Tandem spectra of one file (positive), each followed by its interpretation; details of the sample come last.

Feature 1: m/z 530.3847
strong (>30%): 191.1796 [C14H23+] 95.0855 [C7H11+] 203.1432 [C14H19O+] 185.1325 [C14H17+] 57.0703 [C4H9+] 121.1014 [C9H13+] 143.0164 219.0605 109.1013 [C8H13+]
medium (5-30%): 135.1171 [C10H15+] 81.0700 [C6H9+] 189.1639 [C14H21+] 149.1325 [C11H17+] 107.0856 [C8H11+] 179.1067 [C11H15O2+] 245.1534 [C16H21O2+] 147.1169 [C11H15+] 371.2426 161.1322 [C12H17+] 217.1950 [C16H25+] 83.0856 [C6H11+] 127.1119 [C8H15O+] 123.1170 [C9H15+] 133.1014 [C10H13+] 119.0857 [C9H11+] 187.1485 [C14H19+] 203.1794 [C15H23+] 115.0214 97.1012 [C7H13+] 227.1278 [C12H19O4+] 453.3366 [C30H45O3+] 163.1481 [C12H19+] 263.1644 [C16H23O3+] 93.0699 [C7H9+] 55.0184 [C3H3O+] 159.1169 [C12H15+]
Annotation: C32H52NO5+; most likely C32H48O5 as [M+NH4]+. No structure assigned. This scan alone may not settle the call. Estimated probability 0.84. Eluted at 6.9 min.

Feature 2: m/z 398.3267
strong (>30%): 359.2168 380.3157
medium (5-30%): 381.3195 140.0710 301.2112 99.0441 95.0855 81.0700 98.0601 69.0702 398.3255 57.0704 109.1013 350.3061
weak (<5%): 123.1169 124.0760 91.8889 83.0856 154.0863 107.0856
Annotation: Composition C23H44NO4+; not identified further. Much of the strong signal is not assigned to this ion. Eluted at 7.0 min.

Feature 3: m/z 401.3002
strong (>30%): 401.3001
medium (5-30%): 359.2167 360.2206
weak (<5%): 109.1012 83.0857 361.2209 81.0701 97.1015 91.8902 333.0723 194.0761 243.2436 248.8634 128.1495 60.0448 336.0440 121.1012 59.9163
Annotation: Small ions: 121.1012 C9H13+, 109.1012 C8H13+, 97.1015 C7H13+, 83.0857 C6H11+, 81.0701 C6H9+, 60.0448 C2H6NO+. Eluted at 7.0 min.

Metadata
Source: Homo sapiens
MS platform: Q Exactive
Study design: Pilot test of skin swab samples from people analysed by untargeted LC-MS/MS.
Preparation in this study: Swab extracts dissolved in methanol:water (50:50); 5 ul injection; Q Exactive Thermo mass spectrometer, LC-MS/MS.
Material: skin swab
Method: Q Exactive, LC-MS/MS
Extract: methanol:water (50:50)
Title: CMI Loreal pilot swab samples test
Accession: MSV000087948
